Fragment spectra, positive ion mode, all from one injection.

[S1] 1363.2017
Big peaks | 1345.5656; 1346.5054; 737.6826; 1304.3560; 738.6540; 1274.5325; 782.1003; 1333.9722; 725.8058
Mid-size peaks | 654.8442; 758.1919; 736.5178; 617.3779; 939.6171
Ion formula probably C94H156NO4+. This ion alone may not settle the call. Some main peaks are unassigned, so the spectrum may be mixed. Eluted at 72.1 min.

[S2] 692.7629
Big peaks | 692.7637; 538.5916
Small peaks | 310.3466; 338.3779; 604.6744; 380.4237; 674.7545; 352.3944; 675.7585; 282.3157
Tentative formulas, best first: C47H98NO+ 0.76. The first would be C47H97NO as [M+H]+. Under C47H98NO+: assigned ions: 674.7545 C47H96N+, 604.6744 C42H86N+, 538.5916 C36H76NO+, 380.4237 C26H54N+, 352.3944 C24H50N+, 338.3779 C23H48N+, 310.3466 C21H44N+. Eluted at 77.0 min.

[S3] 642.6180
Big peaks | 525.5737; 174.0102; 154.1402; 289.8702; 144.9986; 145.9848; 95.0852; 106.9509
Ion formula probably C43H80NO2+. Eluted at 73.3 min.

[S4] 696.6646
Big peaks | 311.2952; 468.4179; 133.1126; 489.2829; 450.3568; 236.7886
Ion formula probably C47H86NO2+. Eluted at 74.0 min.

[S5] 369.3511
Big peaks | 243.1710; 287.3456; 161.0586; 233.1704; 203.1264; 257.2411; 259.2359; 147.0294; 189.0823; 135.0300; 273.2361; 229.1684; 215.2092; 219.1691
Composition C27H45+; not identified further. This scan alone may not settle the call. Some main peaks are unassigned, so the spectrum may be mixed. Eluted at 75.5 min.

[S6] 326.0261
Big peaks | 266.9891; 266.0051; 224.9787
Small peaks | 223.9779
Tentative formulas, best first: C12H12N3O4S2+ 0.83; C14H7F3NO5+ 0.15. The first would be C12H11N3O4S2 as [M+H]+. Under C12H12N3O4S2+: fragments: 266.9891 C10H7N2O3S2+, 266.0051 C10H8N3O2S2+, 224.9787 C8H5N2O2S2+. Neutral losses: C2H4O2 to 266.0051. Eluted at 77.1 min.

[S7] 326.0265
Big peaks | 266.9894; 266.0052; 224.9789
Tentative formulas, best first: C12H12N3O4S2+ 0.60; C14H7F3NO5+ 0.31. The first would be C12H11N3O4S2 as [M+H]+. Under C12H12N3O4S2+: main product ions: 266.9894 C10H7N2O3S2+, 266.0052 C10H8N3O2S2+, 224.9789 C8H5N2O2S2+. Neutral losses: C2H4O2 to 266.0052. Eluted at 76.1 min.

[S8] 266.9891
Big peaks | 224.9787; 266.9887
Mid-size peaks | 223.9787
Likely inorganic or metal-containing ion. Estimated probability 0.80. Eluted at 76.9 min.

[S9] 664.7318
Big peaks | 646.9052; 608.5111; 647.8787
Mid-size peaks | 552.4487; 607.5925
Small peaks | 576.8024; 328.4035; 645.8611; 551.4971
Likely inorganic or metal-containing ion. Estimated probability 0.80. Eluted at 74.6 min.

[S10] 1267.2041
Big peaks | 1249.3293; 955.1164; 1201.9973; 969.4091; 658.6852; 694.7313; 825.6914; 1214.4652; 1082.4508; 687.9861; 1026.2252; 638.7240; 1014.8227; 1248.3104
Ion formula probably C86H156NO4+. This ion alone may not settle the call. Some main peaks are unassigned, so the spectrum may be mixed. Eluted at 73.4 min.

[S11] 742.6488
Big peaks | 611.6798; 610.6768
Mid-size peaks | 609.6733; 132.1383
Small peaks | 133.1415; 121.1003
Ion formula probably C51H84NO2+. This scan alone may not settle the call. Some main peaks are unassigned, so the spectrum may be mixed. Eluted at 72.3 min.

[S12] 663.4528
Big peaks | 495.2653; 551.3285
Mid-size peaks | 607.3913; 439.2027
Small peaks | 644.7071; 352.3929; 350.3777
[M+H]+ of C42H63O4P, probably Tris(2,4-di-tert-butylphenyl)phosphate, CC(C)(C)c1ccc(OP(=O)(Oc2ccc(C(C)(C)C)cc2C(C)(C)C)Oc2ccc(C(C)(C)C)cc2C(C)(C)C)c(C(C)(C)C)c1. Class: Organic phosphoric acids and derivatives. Estimated probability 0.79. Eluted at 73.6 min.
Possible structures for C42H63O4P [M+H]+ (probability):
Tris(2,4-di-tert-butylphenyl)phosphate, CC(C)(C)c1ccc(OP(=O)(Oc2ccc(C(C)(C)C)cc2C(C)(C)C)Oc2ccc(C(C)(C)C)cc2C(C)(C)C)c(C(C)(C)C)c1 (79%)
tris(3,5-ditert-butylphenyl) phosphate, CC(C)(C)c1cc(OP(=O)(Oc2cc(C(C)(C)C)cc(C(C)(C)C)c2)Oc2cc(C(C)(C)C)cc(C(C)(C)C)c2)cc(C(C)(C)C)c1 (4%)
none of these (17%)
Peak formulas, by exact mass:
439.2027 = C26H32O4P+
495.2653 = C30H40O4P+ (loss of C12H24)
551.3285 = C34H48O4P+ (loss of C8H16)
607.3913 = C38H56O4P+ (loss of C4H8)

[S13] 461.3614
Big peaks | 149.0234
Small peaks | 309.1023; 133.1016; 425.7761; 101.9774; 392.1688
Ion formula probably C29H49O4+. Estimated probability 0.65. Eluted at 76.4 min.
Possible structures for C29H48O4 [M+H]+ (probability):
1-O-decyl 2-O-undecyl benzene-1,2-dicarboxylate, CCCCCCCCCCCOC(=O)c1ccccc1C(=O)OCCCCCCCCCC (17%)
1-O-decyl 2-O-(9-methyldecyl) benzene-1,2-dicarboxylate, CCCCCCCCCCOC(=O)c1ccccc1C(=O)OCCCCCCCCC(C)C (6%)
1-O-hexadecyl 2-O-(3-methylbutyl) benzene-1,2-dicarboxylate, CCCCCCCCCCCCCCCCOC(=O)c1ccccc1C(=O)OCCC(C)C (4%)
2-O-hexan-3-yl 1-O-pentadecyl benzene-1,2-dicarboxylate, CCCCCCCCCCCCCCCOC(=O)c1ccccc1C(=O)OC(CC)CCC (3%)
2-O-(8-methylnonyl) 1-O-undecyl benzene-1,2-dicarboxylate, CCCCCCCCCCCOC(=O)c1ccccc1C(=O)OCCCCCCCC(C)C (3%)
none of these (67%)
Peak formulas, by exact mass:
133.1016 = C10H13+
149.0234 = C8H5O3+

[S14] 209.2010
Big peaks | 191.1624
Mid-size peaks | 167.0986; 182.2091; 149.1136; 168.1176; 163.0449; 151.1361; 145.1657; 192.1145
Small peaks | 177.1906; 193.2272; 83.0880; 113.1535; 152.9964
Composition C13H25N2+; not identified further. This scan alone may not settle the call. Some main peaks are unassigned, so the spectrum may be mixed. Eluted at 76.5 min.

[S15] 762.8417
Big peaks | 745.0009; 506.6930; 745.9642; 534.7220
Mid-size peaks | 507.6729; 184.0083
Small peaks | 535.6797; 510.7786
Ion formula probably C52H108NO+. This scan alone may not settle the call. Eluted at 72.2 min.

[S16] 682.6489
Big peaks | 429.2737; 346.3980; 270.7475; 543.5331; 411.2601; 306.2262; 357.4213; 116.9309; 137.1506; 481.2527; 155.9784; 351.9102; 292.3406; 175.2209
Ion formula probably C46H84NO2+. This scan alone may not settle the call. Eluted at 73.7 min.

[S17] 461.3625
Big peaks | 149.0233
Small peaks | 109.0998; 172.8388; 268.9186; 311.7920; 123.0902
Ion formula probably C29H49O4+. Estimated probability 0.60. Eluted at 75.2 min.
Possible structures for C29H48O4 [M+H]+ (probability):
1-O-decyl 2-O-undecyl benzene-1,2-dicarboxylate, CCCCCCCCCCCOC(=O)c1ccccc1C(=O)OCCCCCCCCCC (17%)
1-O-decyl 2-O-(9-methyldecyl) benzene-1,2-dicarboxylate, CCCCCCCCCCOC(=O)c1ccccc1C(=O)OCCCCCCCCC(C)C (5%)
1-O-hexadecyl 2-O-(3-methylbutyl) benzene-1,2-dicarboxylate, CCCCCCCCCCCCCCCCOC(=O)c1ccccc1C(=O)OCCC(C)C (4%)
2-O-hexan-3-yl 1-O-pentadecyl benzene-1,2-dicarboxylate, CCCCCCCCCCCCCCCOC(=O)c1ccccc1C(=O)OC(CC)CCC (3%)
2-O-(8-methylnonyl) 1-O-undecyl benzene-1,2-dicarboxylate, CCCCCCCCCCCOC(=O)c1ccccc1C(=O)OCCCCCCCC(C)C (3%)
none of these (68%)
Peak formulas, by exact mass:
149.0233 = C8H5O3+

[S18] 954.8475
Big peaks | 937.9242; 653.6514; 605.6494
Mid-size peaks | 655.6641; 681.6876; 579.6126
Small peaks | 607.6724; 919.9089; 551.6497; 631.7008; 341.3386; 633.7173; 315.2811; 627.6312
Ion formula probably C61H112NO6+. Eluted at 71.8 min.

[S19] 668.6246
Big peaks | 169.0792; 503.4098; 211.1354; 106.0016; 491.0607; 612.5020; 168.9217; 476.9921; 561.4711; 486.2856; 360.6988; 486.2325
Ion formula probably C45H80NO2+. What was isolated is the M+2 isotope of that ion. Eluted at 72.5 min.

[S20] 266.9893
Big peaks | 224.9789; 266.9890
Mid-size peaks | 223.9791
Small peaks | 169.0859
Likely inorganic or metal-containing ion. Estimated probability 0.80. Eluted at 76.0 min.

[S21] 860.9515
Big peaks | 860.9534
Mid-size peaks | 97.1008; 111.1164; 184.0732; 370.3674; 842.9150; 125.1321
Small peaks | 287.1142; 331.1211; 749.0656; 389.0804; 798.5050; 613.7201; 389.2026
By mass alone: 125.1321 C9H17+, 111.1164 C8H15+, 97.1008 C7H13+. Eluted at 74.0 min.

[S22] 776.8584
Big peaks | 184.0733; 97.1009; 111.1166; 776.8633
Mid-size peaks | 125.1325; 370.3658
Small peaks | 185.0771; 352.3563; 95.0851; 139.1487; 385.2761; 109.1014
By mass alone: 125.1325 C9H17+, 111.1166 C8H15+, 97.1009 C7H13+, 95.0851 C7H11+. Eluted at 72.8 min.

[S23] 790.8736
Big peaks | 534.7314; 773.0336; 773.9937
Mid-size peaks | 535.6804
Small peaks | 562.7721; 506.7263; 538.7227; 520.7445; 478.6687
Ion formula probably C54H112NO+. This scan alone may not settle the call. Eluted at 72.8 min.

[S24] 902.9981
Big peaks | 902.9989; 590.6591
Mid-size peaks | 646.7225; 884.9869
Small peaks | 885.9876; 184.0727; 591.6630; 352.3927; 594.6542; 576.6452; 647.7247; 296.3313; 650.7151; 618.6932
Ion formula probably C62H128NO+. Estimated probability 0.57. Eluted at 75.8 min.
Possible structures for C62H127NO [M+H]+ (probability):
CCCCCCCCCCCCCCCCCCCCCC[N+]([O-])(CCCCCCCCCCCCCCCCCC)CCCCCCCCCCCCCCCCCCCCCC (in silico) (17%)
none of these (83%)
Peak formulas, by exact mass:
296.3313 = C20H42N+
352.3927 = C24H50N+
576.6452 = C40H82N+
590.6591 = C41H84N+
594.6542 = C40H84NO+
646.7225 = C45H92N+
650.7151 = C44H92NO+
884.9869 = C62H126N+ (loss of H2O)
902.9989 = C62H128NO+ (precursor)

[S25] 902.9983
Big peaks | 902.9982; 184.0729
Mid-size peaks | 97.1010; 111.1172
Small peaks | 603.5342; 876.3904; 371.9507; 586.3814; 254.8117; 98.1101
By mass alone: 111.1172 C8H15+, 97.1010 C7H13+. Eluted at 74.6 min.

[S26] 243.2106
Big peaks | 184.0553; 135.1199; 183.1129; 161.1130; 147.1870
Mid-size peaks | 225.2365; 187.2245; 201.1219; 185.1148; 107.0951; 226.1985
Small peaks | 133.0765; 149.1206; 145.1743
Composition C18H27+; not identified further. This scan alone may not settle the call. Some main peaks are unassigned, so the spectrum may be mixed. Eluted at 73.4 min.

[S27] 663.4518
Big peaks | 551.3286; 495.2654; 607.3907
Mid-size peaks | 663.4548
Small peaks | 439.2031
[M+H]+ of C42H63O4P, probably Tris(2,4-di-tert-butylphenyl)phosphate, CC(C)(C)c1ccc(OP(=O)(Oc2ccc(C(C)(C)C)cc2C(C)(C)C)Oc2ccc(C(C)(C)C)cc2C(C)(C)C)c(C(C)(C)C)c1. Class: Organic phosphoric acids and derivatives. Estimated probability 0.80. Eluted at 74.7 min.
Possible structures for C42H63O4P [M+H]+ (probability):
Tris(2,4-di-tert-butylphenyl)phosphate, CC(C)(C)c1ccc(OP(=O)(Oc2ccc(C(C)(C)C)cc2C(C)(C)C)Oc2ccc(C(C)(C)C)cc2C(C)(C)C)c(C(C)(C)C)c1 (80%)
tris(3,5-ditert-butylphenyl) phosphate, CC(C)(C)c1cc(OP(=O)(Oc2cc(C(C)(C)C)cc(C(C)(C)C)c2)Oc2cc(C(C)(C)C)cc(C(C)(C)C)c2)cc(C(C)(C)C)c1 (4%)
none of these (16%)
Peak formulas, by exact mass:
495.2654 = C30H40O4P+ (loss of C12H24)
551.3286 = C34H48O4P+ (loss of C8H16)
607.3907 = C38H56O4P+ (loss of C4H8)
663.4548 = C42H64O4P+ (precursor)

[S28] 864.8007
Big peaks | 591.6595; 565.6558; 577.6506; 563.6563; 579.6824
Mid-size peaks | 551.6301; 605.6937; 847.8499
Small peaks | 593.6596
Ion formula probably C54H106NO6+. Eluted at 71.6 min.

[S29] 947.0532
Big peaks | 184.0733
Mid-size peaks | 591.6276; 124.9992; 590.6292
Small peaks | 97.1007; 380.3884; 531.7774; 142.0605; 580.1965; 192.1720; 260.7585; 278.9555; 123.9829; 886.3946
By mass alone: 142.0605 C5H8N3O2+, 97.1007 C7H13+. Eluted at 75.5 min.

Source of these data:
Organism or sample type: Homo sapiens
Instrument: LTQ Orbitrap Velos
Preparation in this study: MPLEx chloroform/methanol extraction of cells; lipid (organic) phase dried and analysed by LC-MS/MS on an LTQ Orbitrap Velos, HSS T3 column, positive mode.
Treatment: icMERS-CoV infection
Method: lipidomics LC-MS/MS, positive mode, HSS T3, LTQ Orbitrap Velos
Material: primary lung fibroblasts
Time: 12 h
Study: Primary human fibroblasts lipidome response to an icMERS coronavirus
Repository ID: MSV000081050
